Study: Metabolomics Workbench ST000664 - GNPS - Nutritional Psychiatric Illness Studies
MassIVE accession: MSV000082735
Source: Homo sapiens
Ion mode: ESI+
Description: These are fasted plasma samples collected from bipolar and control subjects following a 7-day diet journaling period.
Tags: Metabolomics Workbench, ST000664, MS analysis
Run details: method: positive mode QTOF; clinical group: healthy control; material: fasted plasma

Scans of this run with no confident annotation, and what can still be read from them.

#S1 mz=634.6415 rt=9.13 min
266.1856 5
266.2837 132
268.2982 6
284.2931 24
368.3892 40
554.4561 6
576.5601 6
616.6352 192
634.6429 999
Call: Ion formula probably C42H82NO2+. The selected precursor is its M+2 isotope peak.

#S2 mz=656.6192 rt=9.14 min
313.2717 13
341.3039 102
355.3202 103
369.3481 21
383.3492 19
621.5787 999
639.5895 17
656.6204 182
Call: Ion formula C40H82NO5+; adduct and structure open. This scan alone may not settle the call.

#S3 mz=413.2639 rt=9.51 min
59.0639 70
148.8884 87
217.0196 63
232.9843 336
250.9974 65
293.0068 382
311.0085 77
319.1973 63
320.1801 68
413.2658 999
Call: Ion formula probably C24H38NaO4+.

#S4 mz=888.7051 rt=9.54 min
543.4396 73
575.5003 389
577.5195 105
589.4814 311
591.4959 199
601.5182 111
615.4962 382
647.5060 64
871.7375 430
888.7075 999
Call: Ion formula C57H94NO6+; adduct and structure open.
Peak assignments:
  543.4396 = C35H59O4+
  577.5195 = C37H69O4+
  589.4814 = C37H65O5+
  591.4959 = C37H67O5+
  601.5182 = C39H69O4+
  615.4962 = C39H67O5+
  647.5060 = C43H67O4+
  888.7075 = C57H94NO6+ precursor

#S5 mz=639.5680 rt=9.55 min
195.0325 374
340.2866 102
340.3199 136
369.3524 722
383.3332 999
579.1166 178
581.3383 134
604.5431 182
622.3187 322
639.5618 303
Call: Likely formula C43H74O3 ([M+H]+, ion C43H75O3+).
Chance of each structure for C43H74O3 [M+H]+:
  0.11 CCCCCCCCCCCCCCCC(=O)OC1CCC2(C)C(=CC(=O)C3C2CCC2(C)C(C(C)CCCC(C)C)CCC32)C1 (in silico)
  0.06 CCCCCCCCCCCCCCCC(=O)OC1CCC2(C)C(CCC3=C4C(=O)CC(C(C)CCCC(C)C)C4(C)CCC32)C1
  0.04 CCCCCCCCCCCCCCCC(=O)OC1CCC2(C)C(=CCC3C2CCC2(C)C(C(C)C(=O)CCC(C)C)CCC32)C1
  0.79 other
Peak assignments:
  369.3524 = C27H45+
  383.3332 = C27H43O+

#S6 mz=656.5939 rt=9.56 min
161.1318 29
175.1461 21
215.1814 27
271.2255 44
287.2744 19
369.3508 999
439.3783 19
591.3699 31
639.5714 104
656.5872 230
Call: Likely formula C43H74O3 ([M+NH4]+, ion C43H78NO3+). Likely class: Steroids and steroid derivatives.
Peak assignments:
  369.3508 = C27H45+
  639.5714 = C43H75O3+ loss of NH3

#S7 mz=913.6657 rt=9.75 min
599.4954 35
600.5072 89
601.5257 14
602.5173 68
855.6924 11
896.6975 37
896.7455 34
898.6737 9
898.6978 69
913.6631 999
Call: Ion formula probably C57H94KO6+.
Peak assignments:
  599.4954 = C41H68K+
  600.5072 = C41H69K+•
  602.5173 = C41H71K+•
  855.6924 = C57H91O5+ loss of H3KO
  913.6631 = C57H94KO6+ precursor

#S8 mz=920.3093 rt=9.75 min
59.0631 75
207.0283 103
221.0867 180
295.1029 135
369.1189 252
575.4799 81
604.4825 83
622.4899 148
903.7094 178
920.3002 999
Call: Reads as siloxane background ion. This scan alone may not settle the call.

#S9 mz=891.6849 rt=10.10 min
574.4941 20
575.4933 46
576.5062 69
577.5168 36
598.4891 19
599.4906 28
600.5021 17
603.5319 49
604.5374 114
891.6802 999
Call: Ion formula probably C55H96KO6+.
Peak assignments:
  574.4941 = C37H66O4+•
  575.4933 = C39H68K+
  576.5062 = C39H69K+•
  577.5168 = C37H69O4+
  598.4891 = C41H67K+•
  600.5021 = C41H69K+•
  604.5374 = C41H73K+•
  891.6802 = C55H96KO6+ precursor

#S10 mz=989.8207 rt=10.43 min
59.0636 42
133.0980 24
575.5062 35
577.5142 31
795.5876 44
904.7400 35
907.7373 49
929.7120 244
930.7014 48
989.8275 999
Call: Ion formula probably C63H109N2O6+. This ion alone may not settle the call.

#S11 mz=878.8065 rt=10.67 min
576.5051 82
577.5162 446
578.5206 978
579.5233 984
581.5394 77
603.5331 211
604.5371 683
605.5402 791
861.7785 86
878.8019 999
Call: Ion formula probably C55H106NO6+. The selected precursor is its M+2 isotope peak.

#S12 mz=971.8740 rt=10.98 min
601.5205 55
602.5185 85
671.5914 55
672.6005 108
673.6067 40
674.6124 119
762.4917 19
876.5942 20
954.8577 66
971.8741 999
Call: Ion formula probably C62H116NO6+. The selected precursor is its M+1 isotope peak.

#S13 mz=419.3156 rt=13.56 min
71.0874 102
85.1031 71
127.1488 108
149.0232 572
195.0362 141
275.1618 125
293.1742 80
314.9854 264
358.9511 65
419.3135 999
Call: [M+H]+ of C26H42O4; probably Diisononyl phthalate, CC(C)CCCCCCOC(=O)c1ccccc1C(=O)OCCCCCCC(C)C or a near isomer.

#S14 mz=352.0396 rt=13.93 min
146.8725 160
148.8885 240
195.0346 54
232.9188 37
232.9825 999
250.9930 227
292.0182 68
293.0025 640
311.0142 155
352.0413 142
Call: Formula candidates: C16H15ClNO4S+ (score 0.19, explains 66%).

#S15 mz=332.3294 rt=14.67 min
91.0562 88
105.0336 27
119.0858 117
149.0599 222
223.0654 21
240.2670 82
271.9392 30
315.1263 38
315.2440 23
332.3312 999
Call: Ion formula probably C23H42N+. This spectrum alone may not be enough to confirm it.

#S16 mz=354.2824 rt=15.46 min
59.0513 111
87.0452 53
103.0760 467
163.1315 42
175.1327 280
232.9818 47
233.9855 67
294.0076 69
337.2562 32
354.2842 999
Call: Fragments with one fitting formula: 87.0452 C4H7O2+.

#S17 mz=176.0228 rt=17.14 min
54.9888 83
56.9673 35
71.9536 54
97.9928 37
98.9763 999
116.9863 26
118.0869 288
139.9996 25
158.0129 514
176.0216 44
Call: Mass differences fit H2O to 158.0129.

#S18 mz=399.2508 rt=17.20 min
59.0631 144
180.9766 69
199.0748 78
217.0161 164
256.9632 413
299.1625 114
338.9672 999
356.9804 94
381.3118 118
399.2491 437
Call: Ion formula probably C18H40O7P+. Much of the strong signal is not assigned to this ion.
